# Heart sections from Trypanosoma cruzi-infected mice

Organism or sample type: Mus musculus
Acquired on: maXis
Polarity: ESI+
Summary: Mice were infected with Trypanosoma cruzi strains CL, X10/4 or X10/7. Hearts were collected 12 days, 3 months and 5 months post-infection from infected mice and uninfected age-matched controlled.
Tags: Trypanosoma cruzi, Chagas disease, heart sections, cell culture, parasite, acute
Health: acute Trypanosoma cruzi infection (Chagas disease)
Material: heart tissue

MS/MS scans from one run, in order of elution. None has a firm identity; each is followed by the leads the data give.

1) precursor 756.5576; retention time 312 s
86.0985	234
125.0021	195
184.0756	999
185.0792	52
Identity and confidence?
Probably PC 34:3, C42H78NO8P, as [M+H]+. A better scan would help confirm this.
Fragment ions: 184.0756 = C12H10NO+

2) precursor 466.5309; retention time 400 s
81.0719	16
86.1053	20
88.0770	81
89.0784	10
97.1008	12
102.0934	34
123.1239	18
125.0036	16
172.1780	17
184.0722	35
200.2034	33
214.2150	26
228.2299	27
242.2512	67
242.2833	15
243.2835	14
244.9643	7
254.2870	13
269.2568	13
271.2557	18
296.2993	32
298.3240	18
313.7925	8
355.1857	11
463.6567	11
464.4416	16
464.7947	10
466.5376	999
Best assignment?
Low-mass fragments fit 97.1008 C7H13+, 88.0770 C4H10NO+.

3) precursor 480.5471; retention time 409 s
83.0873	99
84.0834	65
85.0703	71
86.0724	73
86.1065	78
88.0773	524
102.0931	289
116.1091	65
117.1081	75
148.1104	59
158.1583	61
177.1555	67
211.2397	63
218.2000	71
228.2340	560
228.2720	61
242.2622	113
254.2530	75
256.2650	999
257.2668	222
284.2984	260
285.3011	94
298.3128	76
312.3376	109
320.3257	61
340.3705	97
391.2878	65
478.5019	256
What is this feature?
Unknown.

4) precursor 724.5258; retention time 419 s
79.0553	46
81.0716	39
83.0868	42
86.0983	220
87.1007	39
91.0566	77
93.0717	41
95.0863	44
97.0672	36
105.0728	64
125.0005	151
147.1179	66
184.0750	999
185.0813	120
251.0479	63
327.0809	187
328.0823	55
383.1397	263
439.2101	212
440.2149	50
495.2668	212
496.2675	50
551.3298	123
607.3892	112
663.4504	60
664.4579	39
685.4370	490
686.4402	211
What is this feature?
Ion formula C41H75NO7P+; adduct and structure open.

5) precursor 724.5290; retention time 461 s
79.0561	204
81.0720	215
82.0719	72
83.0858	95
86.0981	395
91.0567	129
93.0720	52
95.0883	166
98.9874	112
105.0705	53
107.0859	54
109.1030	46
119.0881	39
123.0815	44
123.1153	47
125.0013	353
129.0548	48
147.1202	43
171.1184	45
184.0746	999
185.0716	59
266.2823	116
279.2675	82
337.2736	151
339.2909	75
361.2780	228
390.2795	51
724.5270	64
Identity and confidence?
Ion formula C41H75NO7P+; adduct and structure open.
